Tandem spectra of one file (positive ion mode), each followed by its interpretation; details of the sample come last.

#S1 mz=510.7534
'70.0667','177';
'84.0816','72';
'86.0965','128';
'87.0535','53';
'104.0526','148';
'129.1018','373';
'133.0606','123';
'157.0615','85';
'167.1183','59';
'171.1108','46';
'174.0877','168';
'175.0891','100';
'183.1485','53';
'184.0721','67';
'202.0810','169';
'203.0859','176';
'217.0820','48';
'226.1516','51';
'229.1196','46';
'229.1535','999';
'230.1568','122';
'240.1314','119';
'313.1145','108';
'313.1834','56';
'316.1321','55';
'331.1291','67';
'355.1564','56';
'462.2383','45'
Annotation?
Low-mass fragments fit 174.0877 C6H12N3O3+, 157.0615 C6H9N2O3+, 86.0965 C5H12N+, 84.0816 C5H10N+. tR 3.5 min.

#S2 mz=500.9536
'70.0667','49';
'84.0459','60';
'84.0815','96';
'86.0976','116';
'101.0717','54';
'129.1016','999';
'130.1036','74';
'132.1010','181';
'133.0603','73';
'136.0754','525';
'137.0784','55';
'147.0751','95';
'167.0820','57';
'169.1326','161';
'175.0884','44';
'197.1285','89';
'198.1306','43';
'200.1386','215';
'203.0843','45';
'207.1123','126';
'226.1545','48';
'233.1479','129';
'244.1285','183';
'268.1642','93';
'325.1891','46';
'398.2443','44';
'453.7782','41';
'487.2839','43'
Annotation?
Low-mass fragments fit 101.0717 C4H9N2O+, 84.0815 C5H10N+. tR 3.5 min.

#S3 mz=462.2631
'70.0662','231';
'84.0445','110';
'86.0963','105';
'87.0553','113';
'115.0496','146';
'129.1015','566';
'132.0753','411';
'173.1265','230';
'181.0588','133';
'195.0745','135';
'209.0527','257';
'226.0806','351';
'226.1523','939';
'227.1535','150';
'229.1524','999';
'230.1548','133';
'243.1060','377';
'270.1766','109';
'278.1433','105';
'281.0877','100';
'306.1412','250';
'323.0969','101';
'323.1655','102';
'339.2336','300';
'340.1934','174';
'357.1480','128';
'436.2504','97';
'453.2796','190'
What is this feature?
Low-mass fragments fit 87.0553 C3H7N2O+, 86.0963 C5H12N+, 84.0445 C4H6NO+. tR 3.7 min.

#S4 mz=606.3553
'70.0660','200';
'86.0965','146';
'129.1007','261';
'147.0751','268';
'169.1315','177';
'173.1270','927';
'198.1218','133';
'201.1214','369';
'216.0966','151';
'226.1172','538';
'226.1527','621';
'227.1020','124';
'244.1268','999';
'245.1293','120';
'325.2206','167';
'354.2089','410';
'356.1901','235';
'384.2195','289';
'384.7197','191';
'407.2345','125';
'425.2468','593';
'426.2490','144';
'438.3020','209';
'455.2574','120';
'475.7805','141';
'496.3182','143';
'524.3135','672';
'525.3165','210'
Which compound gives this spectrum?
Low-mass fragments fit 86.0965 C5H12N+, 70.0660 C4H8N+. tR 3.7 min.

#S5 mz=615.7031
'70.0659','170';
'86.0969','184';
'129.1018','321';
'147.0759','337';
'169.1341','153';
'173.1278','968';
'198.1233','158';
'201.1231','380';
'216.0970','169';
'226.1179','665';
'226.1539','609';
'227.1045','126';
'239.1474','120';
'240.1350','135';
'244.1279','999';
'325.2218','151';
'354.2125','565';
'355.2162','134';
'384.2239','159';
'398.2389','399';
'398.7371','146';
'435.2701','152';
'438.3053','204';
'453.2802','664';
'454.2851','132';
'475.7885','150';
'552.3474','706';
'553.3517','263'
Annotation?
Low-mass fragments fit 169.1341 C9H17N2O+, 86.0969 C5H12N+, 70.0659 C4H8N+. tR 3.9 min.

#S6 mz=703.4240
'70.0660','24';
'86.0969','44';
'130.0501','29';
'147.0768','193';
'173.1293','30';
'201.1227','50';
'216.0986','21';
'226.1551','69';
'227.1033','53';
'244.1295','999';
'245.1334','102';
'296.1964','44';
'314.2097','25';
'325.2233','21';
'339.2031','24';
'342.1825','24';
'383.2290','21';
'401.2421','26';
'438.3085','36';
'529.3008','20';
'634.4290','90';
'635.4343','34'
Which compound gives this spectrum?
Candidate ion formulas, none certain: C32H59N6O11+, score 0.08. Low-mass fragments fit 147.0768 C5H11N2O3+. tR 4.1 min.

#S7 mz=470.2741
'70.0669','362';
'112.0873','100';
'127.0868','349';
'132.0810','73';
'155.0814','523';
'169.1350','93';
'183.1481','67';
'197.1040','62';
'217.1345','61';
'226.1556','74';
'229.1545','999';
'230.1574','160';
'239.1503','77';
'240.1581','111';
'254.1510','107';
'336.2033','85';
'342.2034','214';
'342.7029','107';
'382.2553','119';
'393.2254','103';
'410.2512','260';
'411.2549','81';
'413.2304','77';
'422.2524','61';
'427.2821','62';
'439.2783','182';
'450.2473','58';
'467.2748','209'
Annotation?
Low-mass fragments fit 169.1350 C9H17N2O+, 132.0810 C9H10N+, 112.0873 C5H10N3+. tR 4.1 min.

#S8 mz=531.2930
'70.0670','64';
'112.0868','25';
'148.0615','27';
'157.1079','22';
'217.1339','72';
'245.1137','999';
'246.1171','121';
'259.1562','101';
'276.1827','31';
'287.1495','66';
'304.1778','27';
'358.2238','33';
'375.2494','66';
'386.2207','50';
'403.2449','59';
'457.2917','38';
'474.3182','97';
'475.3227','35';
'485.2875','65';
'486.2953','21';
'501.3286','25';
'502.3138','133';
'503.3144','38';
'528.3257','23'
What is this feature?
Candidate ion formulas, none certain: C25H43N2O10+, score 0.36. tR 4.2 min.

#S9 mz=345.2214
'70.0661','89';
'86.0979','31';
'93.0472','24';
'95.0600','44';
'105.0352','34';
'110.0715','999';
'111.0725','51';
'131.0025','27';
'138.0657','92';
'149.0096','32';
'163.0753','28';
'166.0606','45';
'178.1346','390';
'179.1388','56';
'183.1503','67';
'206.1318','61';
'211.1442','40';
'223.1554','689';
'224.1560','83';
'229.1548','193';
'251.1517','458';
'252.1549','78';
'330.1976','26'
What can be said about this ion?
Likely magnesium adduct ion: MgC13H34N2O5Na+. tR 4.2 min.

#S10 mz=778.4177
'116.0713','71' <C5H10NO2+>;
'136.0760','724' <C8H10NO+>;
'169.1332','296';
'181.0978','464' <C9H13N2O2+>;
'182.0992','110';
'197.1292','226' <C10H17N2O2+>;
'264.1331','132';
'275.1024','172';
'276.1060','83';
'280.1654','116' <C12H20N6O2+•>;
'292.1297','999' <C14H18N3O4+>;
'293.1348','182';
'310.2133','112' <C16H28N3O3+>;
'404.1421','76';
'421.1707','533';
'422.1724','145';
'568.3359','305';
'568.8356','239';
'569.3423','76';
'573.3153','93';
'617.2842','63';
'632.8506','82';
'633.3600','64' <C38H45N6O3+ loss of C2H11NO6>;
'720.8810','94';
'730.3825','108';
'769.4293','154';
'770.4360','94';
'778.4146','405' <C40H56N7O9+ precursor>
What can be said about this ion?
Ion C40H56N7O9+, likely [M+H]+ of C40H55N7O9; structure open. This scan alone may not settle the call. tR 4.3 min.
Chance of each structure for C40H55N7O9 [M+H]+: CCC(C)C(N)C(=O)NC(C(=O)NC(Cc1ccc(O)cc1)C(=O)N1CCCC1C(=O)NC(Cc1c[nH]c2ccccc12)C(=O)NC(C(=O)O)C(C)O)C(C)C: 17%; other: 83%

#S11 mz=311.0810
'92.0503','167' <C6H6N+ (*c1ccc(N)cc1)>;
'108.0448','360' <C6H6NO+>;
'109.0481','22';
'110.0602','27';
'125.0581','26';
'127.0504','37';
'141.0536','45';
'154.0614','106' <C6H8N3O2+ (*Nc1cc(OC)nc(OC)n1)>;
'155.0686','79';
'156.0116','374' <C6H6NO2S+ (*S(=O)(=O)c1ccc(N)cc1)>;
'156.0771','999' <C6H10N3O2+ (*Nc1cc(OC)nc(OC)n1)>;
'157.0145','25';
'157.0797','57';
'173.0585','79';
'218.0231','77' <C6H8N3O4S+ (*S(=O)(=O)Nc1cc(OC)nc(OC)n1)>;
'230.0794','44';
'245.1031','113';
'311.0808','180' <C12H15N4O4S+ precursor>
Identity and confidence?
Likely Sulfadimethoxine, COc1cc(NS(=O)(=O)c2ccc(N)cc2)nc(OC)n1 (C12H14N4O4S, [M+H]+). Class: Benzene and substituted derivatives. tR 4.4 min.
Chance of each structure for C12H14N4O4S [M+H]+: Sulfadimethoxine, COc1cc(NS(=O)(=O)c2ccc(N)cc2)nc(OC)n1: 79%; sulphamoprine, COc1cc(OC)nc(NS(=O)(=O)c2ccc(N)cc2)n1: 9%; Sulfadoxine, COc1ncnc(NS(=O)(=O)c2ccc(N)cc2)c1OC: 5%; other: 7%

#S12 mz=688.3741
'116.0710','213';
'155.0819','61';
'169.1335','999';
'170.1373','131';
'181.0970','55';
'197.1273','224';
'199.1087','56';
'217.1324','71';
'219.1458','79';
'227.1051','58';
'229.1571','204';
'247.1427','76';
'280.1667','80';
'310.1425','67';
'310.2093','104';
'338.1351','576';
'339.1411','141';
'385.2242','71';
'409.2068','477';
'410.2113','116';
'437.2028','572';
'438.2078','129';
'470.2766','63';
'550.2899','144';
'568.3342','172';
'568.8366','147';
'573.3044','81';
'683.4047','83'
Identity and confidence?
Low-mass fragments fit 155.0819 C7H11N2O2+, 116.0710 C5H10NO2+. tR 4.5 min.

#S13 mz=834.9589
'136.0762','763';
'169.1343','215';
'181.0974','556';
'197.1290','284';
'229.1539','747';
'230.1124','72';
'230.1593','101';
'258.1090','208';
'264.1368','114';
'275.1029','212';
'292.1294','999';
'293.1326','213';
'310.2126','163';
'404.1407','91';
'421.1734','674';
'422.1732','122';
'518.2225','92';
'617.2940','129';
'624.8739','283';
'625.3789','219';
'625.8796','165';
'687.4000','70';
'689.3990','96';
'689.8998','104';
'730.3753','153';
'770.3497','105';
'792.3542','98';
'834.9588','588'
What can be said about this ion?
Low-mass fragments fit 169.1343 C9H17N2O+, 136.0762 C8H10NO+. tR 4.6 min.

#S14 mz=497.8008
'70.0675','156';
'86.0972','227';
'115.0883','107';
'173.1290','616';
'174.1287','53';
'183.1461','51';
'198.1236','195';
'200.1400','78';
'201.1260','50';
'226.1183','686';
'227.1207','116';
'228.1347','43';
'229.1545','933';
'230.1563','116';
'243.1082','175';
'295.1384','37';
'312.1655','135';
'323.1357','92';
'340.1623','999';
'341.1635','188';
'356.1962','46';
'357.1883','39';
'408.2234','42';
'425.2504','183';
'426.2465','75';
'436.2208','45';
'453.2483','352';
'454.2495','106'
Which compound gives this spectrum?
Low-mass fragments fit 174.1287 C12H16N+, 86.0972 C5H12N+. tR 4.7 min.

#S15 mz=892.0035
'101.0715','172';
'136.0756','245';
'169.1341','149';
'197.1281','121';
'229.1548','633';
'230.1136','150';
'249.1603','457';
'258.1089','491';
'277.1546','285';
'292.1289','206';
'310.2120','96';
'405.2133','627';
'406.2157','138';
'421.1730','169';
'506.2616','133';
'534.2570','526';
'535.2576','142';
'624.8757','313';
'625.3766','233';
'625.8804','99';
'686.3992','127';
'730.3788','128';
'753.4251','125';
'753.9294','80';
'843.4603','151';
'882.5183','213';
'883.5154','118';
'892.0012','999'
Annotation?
Low-mass fragments fit 169.1341 C9H17N2O+, 101.0715 C4H9N2O+. tR 4.7 min.

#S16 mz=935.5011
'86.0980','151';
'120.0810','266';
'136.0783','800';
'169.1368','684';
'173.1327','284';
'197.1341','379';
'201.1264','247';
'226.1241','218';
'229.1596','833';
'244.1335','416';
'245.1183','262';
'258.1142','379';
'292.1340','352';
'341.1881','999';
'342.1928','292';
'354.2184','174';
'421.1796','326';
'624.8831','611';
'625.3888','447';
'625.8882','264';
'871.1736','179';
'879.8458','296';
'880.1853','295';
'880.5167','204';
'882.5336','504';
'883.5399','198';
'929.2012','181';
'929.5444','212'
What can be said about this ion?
Low-mass fragments fit 173.1327 C13H17+, 120.0810 C8H10N+. tR 5.1 min.

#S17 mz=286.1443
'115.0548','208' <C9H7+ loss of C8H13NO3>;
'116.0559','35';
'135.0453','422' <C8H7O2+ loss of C9H13NO>;
'136.0483','56';
'143.0480','299';
'144.0532','28';
'149.0107','63';
'151.0979','66';
'159.0420','78';
'171.0440','294' <C11H7O2+ loss of C6H13NO>;
'173.0585','75';
'201.0550','999' <C12H9O3+ loss of C5H11N>;
'202.0560','76';
'286.1453','138' <C17H20NO3+ precursor>
What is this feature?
Ion formula probably C17H20NO3+. This scan alone may not settle the call. tR 6.1 min.

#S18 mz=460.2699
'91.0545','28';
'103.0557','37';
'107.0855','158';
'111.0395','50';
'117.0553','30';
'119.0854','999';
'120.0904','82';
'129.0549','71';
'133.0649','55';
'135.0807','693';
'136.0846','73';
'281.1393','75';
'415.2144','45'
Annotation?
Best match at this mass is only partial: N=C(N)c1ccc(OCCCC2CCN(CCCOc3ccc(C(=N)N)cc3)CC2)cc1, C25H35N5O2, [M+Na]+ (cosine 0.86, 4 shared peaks). Low-mass fragments fit 129.0549 C6H9O3+, 107.0855 C8H11+. tR 6.3 min.

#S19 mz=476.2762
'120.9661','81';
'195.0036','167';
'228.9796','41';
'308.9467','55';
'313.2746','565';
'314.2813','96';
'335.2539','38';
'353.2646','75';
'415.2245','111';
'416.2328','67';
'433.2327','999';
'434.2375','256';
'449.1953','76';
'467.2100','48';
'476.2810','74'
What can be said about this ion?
Tentatively the lipid LPE 16:0 (C21H44NO7P, [M+Na]+). tR 7.0 min.

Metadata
Source given for the study: food metagenome
MS platform: maXis
Study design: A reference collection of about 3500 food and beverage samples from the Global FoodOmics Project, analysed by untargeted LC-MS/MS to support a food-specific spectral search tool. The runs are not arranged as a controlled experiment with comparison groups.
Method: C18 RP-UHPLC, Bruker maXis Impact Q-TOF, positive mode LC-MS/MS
Material: food and beverage
Extract: ethanol
Dataset: Global Foodomics dataset 3500
Tags: food
MassIVE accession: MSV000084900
